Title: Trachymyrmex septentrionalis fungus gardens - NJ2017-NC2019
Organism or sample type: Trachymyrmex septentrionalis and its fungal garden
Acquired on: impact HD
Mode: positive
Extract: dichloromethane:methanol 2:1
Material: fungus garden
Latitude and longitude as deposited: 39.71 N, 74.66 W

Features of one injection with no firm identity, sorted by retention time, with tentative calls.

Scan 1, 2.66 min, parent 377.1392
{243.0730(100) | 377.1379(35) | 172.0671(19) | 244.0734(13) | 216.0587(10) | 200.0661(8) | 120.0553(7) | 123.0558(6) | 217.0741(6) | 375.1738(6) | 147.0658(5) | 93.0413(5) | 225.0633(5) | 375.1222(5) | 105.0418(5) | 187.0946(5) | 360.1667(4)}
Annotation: Low-mass fragments fit 123.0558 C6H7N2O+, 120.0553 C6H6N3+. No formula scored well. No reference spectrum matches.

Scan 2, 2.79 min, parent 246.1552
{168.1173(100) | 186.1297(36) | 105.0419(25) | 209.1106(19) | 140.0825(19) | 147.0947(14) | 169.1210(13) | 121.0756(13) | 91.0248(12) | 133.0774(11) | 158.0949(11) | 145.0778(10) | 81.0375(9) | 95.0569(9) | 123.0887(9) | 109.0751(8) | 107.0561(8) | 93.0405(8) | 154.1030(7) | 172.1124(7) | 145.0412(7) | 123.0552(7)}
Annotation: Low-mass fragments fit 121.0756 C7H9N2+. No formula scored well. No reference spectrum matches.

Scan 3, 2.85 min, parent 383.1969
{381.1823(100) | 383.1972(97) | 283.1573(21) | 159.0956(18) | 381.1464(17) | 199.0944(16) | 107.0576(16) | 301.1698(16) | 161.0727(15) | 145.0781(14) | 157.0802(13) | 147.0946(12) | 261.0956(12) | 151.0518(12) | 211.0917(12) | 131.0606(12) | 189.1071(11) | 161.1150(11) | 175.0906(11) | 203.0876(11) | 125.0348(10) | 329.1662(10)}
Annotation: Tentative composition C22H27N2O4+.

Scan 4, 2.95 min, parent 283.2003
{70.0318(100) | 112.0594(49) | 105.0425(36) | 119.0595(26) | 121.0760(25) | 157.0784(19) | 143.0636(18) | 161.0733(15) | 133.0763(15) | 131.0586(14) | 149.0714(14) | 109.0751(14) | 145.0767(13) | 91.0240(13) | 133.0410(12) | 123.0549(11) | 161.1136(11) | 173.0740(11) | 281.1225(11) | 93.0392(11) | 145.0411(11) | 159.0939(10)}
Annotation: Low-mass fragments fit 123.0549 C6H7N2O+, 121.0760 C7H9N2+. No formula scored well. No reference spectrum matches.

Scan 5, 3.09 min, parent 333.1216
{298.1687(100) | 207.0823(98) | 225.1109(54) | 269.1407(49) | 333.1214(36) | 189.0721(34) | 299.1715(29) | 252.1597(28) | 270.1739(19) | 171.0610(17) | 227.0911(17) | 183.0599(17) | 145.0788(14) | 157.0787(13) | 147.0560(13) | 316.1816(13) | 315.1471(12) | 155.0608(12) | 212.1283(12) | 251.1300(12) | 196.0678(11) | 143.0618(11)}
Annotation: Low-mass fragments fit 155.0608 C10H7N2+. No formula scored well. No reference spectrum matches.

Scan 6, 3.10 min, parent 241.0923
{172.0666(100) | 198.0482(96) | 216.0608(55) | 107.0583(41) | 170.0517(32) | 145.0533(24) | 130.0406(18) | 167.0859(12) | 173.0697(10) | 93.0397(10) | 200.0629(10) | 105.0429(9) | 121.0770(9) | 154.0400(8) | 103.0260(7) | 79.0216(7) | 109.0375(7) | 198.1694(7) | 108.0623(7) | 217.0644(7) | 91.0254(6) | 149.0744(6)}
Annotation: Low-mass fragments fit 167.0859 C13H11+. No formula scored well. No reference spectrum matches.

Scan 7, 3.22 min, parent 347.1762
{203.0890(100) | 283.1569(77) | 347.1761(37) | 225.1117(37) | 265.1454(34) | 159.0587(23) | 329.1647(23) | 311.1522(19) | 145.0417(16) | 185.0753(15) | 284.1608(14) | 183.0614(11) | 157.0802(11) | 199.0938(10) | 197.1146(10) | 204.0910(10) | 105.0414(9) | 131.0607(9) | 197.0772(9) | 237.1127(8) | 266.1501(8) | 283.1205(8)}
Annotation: Tentative composition C22H23N2O2+. Another ion of the same compound would help confirm this. Much of the strong signal is not assigned to this ion.

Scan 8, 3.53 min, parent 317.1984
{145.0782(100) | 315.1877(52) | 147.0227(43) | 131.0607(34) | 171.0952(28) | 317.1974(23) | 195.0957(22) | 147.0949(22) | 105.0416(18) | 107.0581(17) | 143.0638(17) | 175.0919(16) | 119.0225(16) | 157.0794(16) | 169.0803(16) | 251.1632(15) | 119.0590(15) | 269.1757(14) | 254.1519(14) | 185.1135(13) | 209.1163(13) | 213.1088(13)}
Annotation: Low-mass fragments fit 131.0607 C8H7N2+. No formula scored well. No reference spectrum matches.

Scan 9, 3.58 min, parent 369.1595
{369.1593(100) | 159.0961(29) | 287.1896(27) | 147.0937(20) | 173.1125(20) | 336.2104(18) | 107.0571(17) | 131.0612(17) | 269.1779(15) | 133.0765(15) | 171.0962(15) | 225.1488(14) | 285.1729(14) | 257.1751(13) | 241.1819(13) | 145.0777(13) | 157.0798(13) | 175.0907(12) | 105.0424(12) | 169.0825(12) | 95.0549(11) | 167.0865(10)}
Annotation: Low-mass fragments fit 133.0765 C8H9N2+. No formula scored well. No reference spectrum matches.

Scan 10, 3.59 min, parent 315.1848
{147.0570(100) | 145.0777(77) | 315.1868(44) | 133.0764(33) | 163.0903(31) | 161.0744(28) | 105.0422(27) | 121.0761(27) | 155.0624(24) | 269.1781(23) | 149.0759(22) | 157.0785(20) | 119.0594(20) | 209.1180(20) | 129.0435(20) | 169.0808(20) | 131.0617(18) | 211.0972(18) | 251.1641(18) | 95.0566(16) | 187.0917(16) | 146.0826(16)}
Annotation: Mass differences fit CH2O2 to 269.1781. Low-mass fragments fit 133.0764 C8H9N2+, 121.0761 C7H9N2+. No formula scored well. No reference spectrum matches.

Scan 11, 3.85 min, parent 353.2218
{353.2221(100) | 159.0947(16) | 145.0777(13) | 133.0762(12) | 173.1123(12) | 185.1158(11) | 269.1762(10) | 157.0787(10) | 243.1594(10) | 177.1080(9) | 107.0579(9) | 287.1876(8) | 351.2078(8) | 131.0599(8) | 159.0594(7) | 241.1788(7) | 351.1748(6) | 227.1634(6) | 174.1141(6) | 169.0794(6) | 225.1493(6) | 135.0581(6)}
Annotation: Low-mass fragments fit 133.0762 C8H9N2+, 131.0599 C8H7N2+. No formula scored well. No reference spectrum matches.

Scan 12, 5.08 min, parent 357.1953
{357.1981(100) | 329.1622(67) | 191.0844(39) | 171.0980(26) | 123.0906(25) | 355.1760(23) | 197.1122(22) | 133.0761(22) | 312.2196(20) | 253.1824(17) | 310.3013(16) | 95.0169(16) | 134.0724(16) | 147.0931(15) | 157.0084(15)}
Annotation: Mass differences fit C2H4 to 329.1622. Low-mass fragments fit 133.0761 C8H9N2+. No formula scored well. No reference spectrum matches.

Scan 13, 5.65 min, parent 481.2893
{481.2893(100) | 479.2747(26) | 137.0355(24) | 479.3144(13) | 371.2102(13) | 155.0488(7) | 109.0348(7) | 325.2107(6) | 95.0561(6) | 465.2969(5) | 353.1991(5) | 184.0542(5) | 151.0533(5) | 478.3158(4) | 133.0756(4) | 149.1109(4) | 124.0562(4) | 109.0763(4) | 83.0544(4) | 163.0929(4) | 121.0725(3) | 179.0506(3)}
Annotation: Low-mass fragments fit 133.0756 C8H9N2+, 109.0763 C6H9N2+. No formula scored well. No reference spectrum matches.

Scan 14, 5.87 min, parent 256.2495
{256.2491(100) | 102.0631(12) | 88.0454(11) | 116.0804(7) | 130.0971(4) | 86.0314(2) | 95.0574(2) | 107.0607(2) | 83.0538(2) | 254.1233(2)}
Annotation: No formula scored well. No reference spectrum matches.

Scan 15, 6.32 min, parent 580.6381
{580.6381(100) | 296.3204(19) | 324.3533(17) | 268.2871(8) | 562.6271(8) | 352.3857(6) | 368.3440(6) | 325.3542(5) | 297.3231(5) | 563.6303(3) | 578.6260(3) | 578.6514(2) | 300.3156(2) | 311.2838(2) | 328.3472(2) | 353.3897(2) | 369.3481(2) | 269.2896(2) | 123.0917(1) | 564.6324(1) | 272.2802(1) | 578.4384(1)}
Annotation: Mass differences fit H2O to 562.6271. Low-mass fragments fit 123.0917 C7H11N2+. No formula scored well. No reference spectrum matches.

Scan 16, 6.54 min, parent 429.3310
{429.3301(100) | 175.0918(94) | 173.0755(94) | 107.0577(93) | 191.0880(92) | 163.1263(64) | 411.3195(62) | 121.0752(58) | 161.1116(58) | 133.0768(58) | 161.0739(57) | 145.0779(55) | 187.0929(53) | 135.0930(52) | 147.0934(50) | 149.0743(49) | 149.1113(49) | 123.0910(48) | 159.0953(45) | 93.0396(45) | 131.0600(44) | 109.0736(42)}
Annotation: Mass differences fit H2O to 411.3195. Low-mass fragments fit 131.0600 C8H7N2+. No formula scored well. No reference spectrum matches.

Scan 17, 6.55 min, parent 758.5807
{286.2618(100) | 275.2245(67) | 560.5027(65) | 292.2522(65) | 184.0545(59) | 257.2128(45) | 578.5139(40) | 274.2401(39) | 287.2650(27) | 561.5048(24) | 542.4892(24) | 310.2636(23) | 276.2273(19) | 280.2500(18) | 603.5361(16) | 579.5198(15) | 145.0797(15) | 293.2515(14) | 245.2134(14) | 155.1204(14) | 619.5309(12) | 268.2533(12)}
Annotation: No formula scored well. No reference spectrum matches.

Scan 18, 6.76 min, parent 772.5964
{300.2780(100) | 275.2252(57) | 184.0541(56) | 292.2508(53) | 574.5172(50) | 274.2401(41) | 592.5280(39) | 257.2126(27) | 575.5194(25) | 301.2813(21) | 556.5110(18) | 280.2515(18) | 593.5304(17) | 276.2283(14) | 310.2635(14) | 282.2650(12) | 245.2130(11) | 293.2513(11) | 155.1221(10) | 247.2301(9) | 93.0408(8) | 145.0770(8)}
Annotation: No formula scored well. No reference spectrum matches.

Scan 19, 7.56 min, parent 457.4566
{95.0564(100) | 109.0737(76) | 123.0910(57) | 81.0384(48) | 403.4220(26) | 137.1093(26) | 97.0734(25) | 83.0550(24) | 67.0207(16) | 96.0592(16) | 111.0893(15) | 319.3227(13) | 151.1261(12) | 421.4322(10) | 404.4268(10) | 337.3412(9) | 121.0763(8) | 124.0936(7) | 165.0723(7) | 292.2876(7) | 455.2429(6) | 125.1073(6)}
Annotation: Low-mass fragments fit 125.1073 C7H13N2+, 121.0763 C7H9N2+. No formula scored well. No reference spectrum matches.

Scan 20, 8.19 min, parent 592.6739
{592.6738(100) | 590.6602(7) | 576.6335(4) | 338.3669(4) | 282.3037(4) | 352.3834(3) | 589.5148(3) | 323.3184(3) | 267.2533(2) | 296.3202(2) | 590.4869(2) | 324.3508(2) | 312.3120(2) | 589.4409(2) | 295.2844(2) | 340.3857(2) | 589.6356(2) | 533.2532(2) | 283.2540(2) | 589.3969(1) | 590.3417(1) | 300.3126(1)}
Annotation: No formula scored well. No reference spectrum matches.
